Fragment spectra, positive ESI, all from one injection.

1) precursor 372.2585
- DOMINANT (> 50 %): 103.039 [C4H7O3+], 89.060 [C4H9O2+]
- MAJOR (15–50 %): 133.086, 147.065 [C6H11O4+], 87.044 [C4H7O2+], 327.201 [C14H31O8+ loss of C2H7N]
- MINOR (4–15 %): 177.112 [C8H17O4+], 191.091 [C8H15O5+], 103.075 [C5H11O2+], 337.149, 279.143, 70.065, 235.117, 131.070 [C6H11O3+], 59.050 [C3H7O+], 207.123, 163.096 [C7H15O4+]
- TRACE (≤ 4 %): 73.029
Best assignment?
Ion C16H38NO8+, likely [M+NH4]+ of C16H34O8; structure open. Eluted at 1.9 min.
Candidates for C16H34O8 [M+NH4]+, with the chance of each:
CCOCCOCCOCCOCCOCCOCCOCCO: 13%
something else: 87%

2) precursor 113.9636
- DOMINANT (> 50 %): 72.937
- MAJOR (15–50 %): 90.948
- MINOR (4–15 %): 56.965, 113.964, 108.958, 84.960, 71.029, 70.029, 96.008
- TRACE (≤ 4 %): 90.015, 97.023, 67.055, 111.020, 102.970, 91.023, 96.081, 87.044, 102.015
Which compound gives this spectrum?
Probably not a sample metabolite as such: iron adduct ion, FeC2H4NO+. Eluted at 1.9 min.

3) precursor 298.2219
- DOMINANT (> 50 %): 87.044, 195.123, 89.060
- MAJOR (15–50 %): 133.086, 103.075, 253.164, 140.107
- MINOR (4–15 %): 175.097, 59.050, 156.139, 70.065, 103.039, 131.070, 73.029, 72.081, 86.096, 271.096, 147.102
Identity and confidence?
Precursor loses C2H7N to 253.164. Low-mass fragments fit 156.139 C9H18NO+, 89.060 C4H9O2+, 87.044 C4H7O2+, 86.096 C5H12N+, 73.029 C3H5O2+, 72.081 C4H10N+, 70.065 C4H8N+, 59.050 C3H7O+. Eluted at 1.9 min.

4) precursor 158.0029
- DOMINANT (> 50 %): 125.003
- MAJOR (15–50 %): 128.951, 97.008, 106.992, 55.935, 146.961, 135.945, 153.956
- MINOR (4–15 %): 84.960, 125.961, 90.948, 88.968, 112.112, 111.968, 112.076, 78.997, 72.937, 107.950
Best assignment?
Not annotated. Eluted at 1.9 min.

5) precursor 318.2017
- DOMINANT (> 50 %): 159.113 [C7H15N2O2+], 173.128 [C8H17N2O2+]
- MAJOR (15–50 %): 86.097 [C5H12N+], 72.081 [C4H10N+], 188.071, 187.108 [C8H15N2O3+], 87.055 [C3H7N2O+], 158.118 [C8H16NO2+]
- MINOR (4–15 %): 70.065 [C4H8N+], 201.123 [C9H17N2O3+], 130.065 [C9H8N+], 84.081 [C5H10N+], 114.092 [C6H12NO+], 60.045 [C2H6NO+], 116.071 [C5H10NO2+], 140.107 [C8H14NO+], 129.102 [C6H13N2O+], 132.102 [C6H14NO2+]
Identity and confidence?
[M+H]+ of C14H27N3O5; a weak lead is Ser-Val-Leu, CC(C)CC(NC(=O)C(NC(=O)C(N)CO)C(C)C)C(=O)O or something close to it. Eluted at 1.9 min.
Candidates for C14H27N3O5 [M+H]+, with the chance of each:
Ser-Val-Ile, CCC(C)C(NC(=O)C(NC(=O)C(N)CO)C(C)C)C(=O)O: 20%
Ser-Val-Leu, CC(C)CC(NC(=O)C(NC(=O)C(N)CO)C(C)C)C(=O)O: 15%
Ser-Leu-Val, CC(C)CC(NC(=O)C(N)CO)C(=O)NC(C(=O)O)C(C)C: 7%
something else: 58%

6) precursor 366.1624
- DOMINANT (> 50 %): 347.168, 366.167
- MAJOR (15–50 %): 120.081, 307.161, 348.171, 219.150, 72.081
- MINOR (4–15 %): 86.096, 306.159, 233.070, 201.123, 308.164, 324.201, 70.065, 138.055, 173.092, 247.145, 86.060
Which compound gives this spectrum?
Tentative composition C15H25N3NaO6+. This ion alone may not settle the call. Eluted at 1.9 min.

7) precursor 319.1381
- DOMINANT (> 50 %): 159.113 [C7H15N2O2+], 188.071 [C11H10NO2+]
- MAJOR (15–50 %): 86.096 [C5H12N+], 319.136 [precursor], 72.081 [C4H10N+], 173.128, 130.065 [C9H8N+], 70.065 [C4H8N+], 187.108 [C8H15N2O3+], 87.055 [C3H7N2O+], 160.117, 158.118
- MINOR (4–15 %): 285.086, 205.097 [C11H13N2O2+], 243.076 [C13H11N2O3+ loss of C2H8N2O], 146.060 [C9H8NO+], 114.091 [C6H12NO+], 237.010
Which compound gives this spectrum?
Tentative composition C15H19N4O4+. This spectrum alone may not be enough to confirm it. Eluted at 1.9 min.

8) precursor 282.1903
- DOMINANT (> 50 %): 89.060 [C4H9O2+]
- MAJOR (15–50 %): 133.086, 282.191 [precursor], 177.112 [C8H17O4+]
- TRACE (≤ 4 %): 87.044, 136.076, 70.065, 107.070, 168.065, 90.063, 265.164, 69.070, 86.097, 73.065, 232.928, 57.070, 131.071
Identity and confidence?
[M+NH4]+ of C12H24O6, probably 18-Crown-6, C1COCCOCCOCCOCCOCCO1. Eluted at 2.1 min.
Candidates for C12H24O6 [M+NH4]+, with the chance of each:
18-Crown-6, C1COCCOCCOCCOCCOCCO1: 79%
something else: 21%

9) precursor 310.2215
- DOMINANT (> 50 %): 310.221 [precursor]
- MAJOR (15–50 %): 89.060 [C4H9O2+], 133.086
- MINOR (4–15 %): 70.065 [C4H8N+], 99.044 [C5H7O2+], 286.930, 86.096 [C5H12N+], 84.081 [C5H10N+], 73.029 [C3H5O2+], 72.081 [C4H10N+], 177.112 [C8H17O4+], 103.039 [C4H7O3+], 87.044 [C4H7O2+], 129.102
- TRACE (≤ 4 %): 190.067, 84.960, 116.071 [C5H10NO2+], 88.039 [C3H6NO2+]
What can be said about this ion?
Tentative composition C14H32NO6+. This scan alone may not settle the call. Eluted at 2.1 min.

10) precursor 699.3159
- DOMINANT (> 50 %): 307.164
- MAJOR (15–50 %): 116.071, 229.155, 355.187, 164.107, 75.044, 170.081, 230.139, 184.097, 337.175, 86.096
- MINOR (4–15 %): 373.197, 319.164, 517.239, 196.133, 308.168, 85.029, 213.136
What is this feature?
Low-mass fragments fit 170.081 C8H12NO3+, 164.107 C10H14NO+, 116.071 C5H10NO2+, 86.096 C5H12N+, 85.029 C4H5O2+, 75.044 C3H7O2+. Eluted at 2.1 min.

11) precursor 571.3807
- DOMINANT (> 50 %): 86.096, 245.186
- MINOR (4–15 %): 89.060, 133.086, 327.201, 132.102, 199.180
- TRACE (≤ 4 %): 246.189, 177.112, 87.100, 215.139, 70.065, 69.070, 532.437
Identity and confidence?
Low-mass fragments fit 132.102 C6H14NO2+, 89.060 C4H9O2+, 86.096 C5H12N+. Eluted at 2.1 min.

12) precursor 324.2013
- DOMINANT (> 50 %): 324.201 [precursor]
- MAJOR (15–50 %): 103.039 [C4H7O3+], 89.060 [C4H9O2+], 87.044 [C4H7O2+], 183.078
- MINOR (4–15 %): 70.065 [C4H8N+], 86.096 [C5H12N+], 133.086, 131.070 [C6H11O3+], 279.143 [C12H23O7+ loss of C2H7N], 72.081 [C4H10N+], 185.075, 319.154, 147.065 [C6H11O4+], 81.070 [C6H9+], 241.002, 84.081 [C5H10N+]
- TRACE (≤ 4 %): 175.097 [C8H15O4+]
Annotation?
Tentatively Hexaethylene glycol, OCCOCCOCCOCCOCCOCCO (C12H26O7, [M+CH3CN+H]+). This ion alone may not settle the call. Eluted at 2.1 min.

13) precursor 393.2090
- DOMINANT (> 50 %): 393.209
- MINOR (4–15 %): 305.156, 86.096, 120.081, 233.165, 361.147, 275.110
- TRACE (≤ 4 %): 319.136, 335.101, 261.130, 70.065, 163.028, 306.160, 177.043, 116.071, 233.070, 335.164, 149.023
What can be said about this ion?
Low-mass fragments fit 120.081 C8H10N+, 116.071 C5H10NO2+, 86.096 C5H12N+, 70.065 C4H8N+. Eluted at 2.2 min.

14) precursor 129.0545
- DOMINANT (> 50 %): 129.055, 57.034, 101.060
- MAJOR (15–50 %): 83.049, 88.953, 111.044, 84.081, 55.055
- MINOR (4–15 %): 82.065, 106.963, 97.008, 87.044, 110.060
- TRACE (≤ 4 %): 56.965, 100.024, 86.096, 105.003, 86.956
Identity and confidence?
Precursor loses H2O to 111.044, CO to 101.060, CH2O2 to 83.049, C2H2O3 to 55.055. Low-mass fragments fit 111.044 C6H7O2+, 101.060 C5H9O2+, 87.044 C4H7O2+, 83.049 C5H7O+, 57.034 C3H5O+, 55.055 C4H7+. Eluted at 2.2 min.

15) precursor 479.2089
- DOMINANT (> 50 %): 391.194 [C16H32NaO9+ loss of C3H4O3], 479.209 [precursor]
- MAJOR (15–50 %): 109.005
- MINOR (4–15 %): 153.031, 89.060 [C4H9O2+], 392.197, 435.223, 133.086
- TRACE (≤ 4 %): 135.020, 70.065, 75.044, 417.212, 86.096, 285.110, 241.084, 197.058, 461.210, 179.048
Which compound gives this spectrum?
Ion C19H36NaO12+, likely [M+Na]+ of C19H36O12; structure open. This ion alone may not settle the call. Eluted at 2.2 min.

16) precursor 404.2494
- DOMINANT (> 50 %): 87.044 [C4H7O2+]
- MAJOR (15–50 %): 89.060 [C4H9O2+]
- MINOR (4–15 %): 131.070 [C6H11O3+], 133.086, 113.060 [C6H9O2+], 175.096 [C8H15O4+], 73.029 [C3H5O2+]
- TRACE (≤ 4 %): 351.201, 73.065, 95.049, 157.086, 363.043, 59.050, 69.034, 70.065, 371.070, 88.047, 177.112
Identity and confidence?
Tentative composition C16H38NO10+. This ion alone may not settle the call. Eluted at 2.2 min.

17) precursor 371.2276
- DOMINANT (> 50 %): 89.060 [C4H9O2+ (*CCOCCO)], 133.086
- MINOR (4–15 %): 177.112 [C8H17O4+ (*CCOCCOCCOCCO)], 103.039 [C4H7O3+], 87.044 [C4H7O2+], 327.201 [C14H31O8+ loss of C2H4O], 70.065, 177.022, 72.081
- TRACE (≤ 4 %): 86.096, 116.071, 107.070, 90.063, 73.029, 195.033, 223.028, 371.227 [precursor], 129.102
What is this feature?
[M+H]+ of C16H34O9, probably Octaethylene glycol, OCCOCCOCCOCCOCCOCCOCCOCCO. Eluted at 2.2 min.
Candidates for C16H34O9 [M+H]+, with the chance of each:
Octaethylene glycol, OCCOCCOCCOCCOCCOCCOCCOCCO: 90%
something else: 10%

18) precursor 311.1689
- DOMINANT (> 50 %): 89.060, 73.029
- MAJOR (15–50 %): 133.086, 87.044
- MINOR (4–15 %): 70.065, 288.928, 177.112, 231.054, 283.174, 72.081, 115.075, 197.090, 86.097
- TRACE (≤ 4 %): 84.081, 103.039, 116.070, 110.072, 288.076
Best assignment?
Low-mass fragments fit 89.060 C4H9O2+, 87.044 C4H7O2+, 73.029 C3H5O2+, 72.081 C4H10N+, 70.065 C4H8N+. Eluted at 2.3 min.

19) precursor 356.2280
- DOMINANT (> 50 %): 89.060 [C4H9O2+], 133.086, 70.065 [C4H8N+], 283.175 [C12H27O7+ loss of C3H7NO]
- MAJOR (15–50 %): 73.029 [C3H5O2+], 87.044 [C4H7O2+], 72.081 [C4H10N+], 86.096 [C5H12N+], 101.060 [C5H9O2+], 145.050 [C6H9O4+], 110.071, 129.102, 177.112 [C8H17O4+]
- MINOR (4–15 %): 84.081 [C5H10N+], 311.170 [C13H27O8+ loss of C2H7N], 356.225 [precursor], 103.039 [C4H7O3+], 239.150
Which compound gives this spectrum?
Tentative composition C15H34NO8+. This ion alone may not settle the call. Eluted at 2.3 min.

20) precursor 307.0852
- DOMINANT (> 50 %): 307.085 [precursor]
- MAJOR (15–50 %): 204.044 [C6H10N3O3S+], 124.087 [C6H10N3+ (*Nc1nc(C)cc(C)n1)], 184.006 [C7H6NO3S+ (*S(=O)(=O)c1ccc(NC=O)cc1)], 241.108 [C13H13N4O+ loss of H2O2S]
- MINOR (4–15 %): 123.079 [C6H9N3+•], 136.039 [C7H6NO2+], 148.051 [C7H6N3O+], 120.044 [C7H6NO+ (*c1ccc(NC=O)cc1)], 107.085 [C8H11+], 93.033 [C6H5O+], 149.096 [C10H13O+], 138.055 [C7H8NO2+], 70.065 [C4H8N+]
- TRACE (≤ 4 %): 65.039 [C5H5+], 87.044 [C4H7O2+], 122.071 [C6H8N3+ (*Nc1nc(C)cc(C)n1)], 86.097
What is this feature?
[M+H]+ of C13H14N4O3S, probably Cc1cc(C)nc(NS(=O)(=O)c2ccc(NC=O)cc2)n1. Class: Benzene and substituted derivatives. Eluted at 2.3 min.
Candidates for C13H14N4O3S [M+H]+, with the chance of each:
Cc1cc(C)nc(NS(=O)(=O)c2ccc(NC=O)cc2)n1: 72%
something else: 28%

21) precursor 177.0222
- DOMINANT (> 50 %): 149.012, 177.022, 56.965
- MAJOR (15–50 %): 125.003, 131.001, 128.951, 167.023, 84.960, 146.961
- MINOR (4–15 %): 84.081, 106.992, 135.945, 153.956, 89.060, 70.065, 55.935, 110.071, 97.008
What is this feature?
Probably not a sample metabolite as such: calcium adduct ion, CaC8H9O2+. Eluted at 2.3 min.

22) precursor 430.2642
- DOMINANT (> 50 %): 103.039 [C4H7O3+], 89.060 [C4H9O2+], 133.086
- MAJOR (15–50 %): 87.044 [C4H7O2+], 385.207 [C16H33O10+ loss of C2H7N], 147.065 [C6H11O4+], 177.112 [C8H17O4+]
- MINOR (4–15 %): 131.070 [C6H11O3+], 191.091 [C8H15O5+], 430.263 [precursor], 86.096, 235.117 [C10H19O6+], 367.196 [C16H31O9+ loss of C2H9NO], 175.096 [C8H15O4+], 163.096 [C7H15O4+], 207.122 [C9H19O5+]
- TRACE (≤ 4 %): 72.081, 185.165
Annotation?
Tentatively CCOC(=O)COCCOCCOCCOCCOCCOCCOCCO (C18H36O10, [M+NH4]+). Class: Carboxylic acids and derivatives. Eluted at 2.3 min.
Candidates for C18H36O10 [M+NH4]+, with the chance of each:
CCOC(=O)COCCOCCOCCOCCOCCOCCOCCO: 68%
COC(=O)CCOCCOCCOCCOCCOCCOCCOCCO: 5%
something else: 27%

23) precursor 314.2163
- DOMINANT (> 50 %): 103.075 [C5H11O2+ (*CCOCCOC)], 89.060 [C4H9O2+], 59.050 [C3H7O+]
- MAJOR (15–50 %): 133.086, 297.190 [C13H29O7+ loss of NH3], 147.101 [C7H15O3+ (*CCOCCOCCOC)]
- MINOR (4–15 %): 177.112, 70.065, 86.096, 234.094
- TRACE (≤ 4 %): 87.044, 104.079, 298.193, 253.164, 72.081, 209.138, 90.063, 183.078
What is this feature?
[M+NH4]+ of C13H28O7, probably hexaethylene glycol monomethyl ether, COCCOCCOCCOCCOCCOCCO. Eluted at 2.3 min.
Candidates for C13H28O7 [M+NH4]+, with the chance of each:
hexaethylene glycol monomethyl ether, COCCOCCOCCOCCOCCOCCO: 78%
something else: 22%

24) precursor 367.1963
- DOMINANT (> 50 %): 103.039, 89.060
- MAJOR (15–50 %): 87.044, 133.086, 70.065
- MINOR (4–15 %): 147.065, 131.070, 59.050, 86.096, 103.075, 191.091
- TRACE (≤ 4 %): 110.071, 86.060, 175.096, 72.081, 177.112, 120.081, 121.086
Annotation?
Low-mass fragments fit 147.065 C6H11O4+, 131.070 C6H11O3+, 103.075 C5H11O2+, 103.039 C4H7O3+, 89.060 C4H9O2+, 87.044 C4H7O2+, 86.096 C5H12N+, 70.065 C4H8N+, 59.050 C3H7O+. Eluted at 2.3 min.

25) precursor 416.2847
- DOMINANT (> 50 %): 89.060 [C4H9O2+], 133.086
- MAJOR (15–50 %): 371.228 [C16H35O9+ loss of C2H7N], 177.112 [C8H17O4+]
- MINOR (4–15 %): 103.039 [C4H7O3+], 87.044 [C4H7O2+], 416.285 [precursor]
- TRACE (≤ 4 %): 327.201, 283.175, 221.138, 134.089, 372.231, 131.070, 90.063, 147.065, 107.070, 239.148, 175.096
Best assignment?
Ion C18H42NO9+, likely [M+NH4]+ of C18H38O9; structure open. Eluted at 2.3 min.
Candidates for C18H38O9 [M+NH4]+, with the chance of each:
3,6,9,12,15,18,21,24-octaoxahexacosan-1-ol, CCOCCOCCOCCOCCOCCOCCOCCOCCO: 41%
something else: 59%

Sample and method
Source: Homo sapiens
Acquired on: Q Exactive
Study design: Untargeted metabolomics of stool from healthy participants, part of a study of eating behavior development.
Extract: ethanol-water (9:1)
Method: C18 RP-UHPLC, Q Exactive, positive mode
Clinical group: healthy
Material: stool
Title: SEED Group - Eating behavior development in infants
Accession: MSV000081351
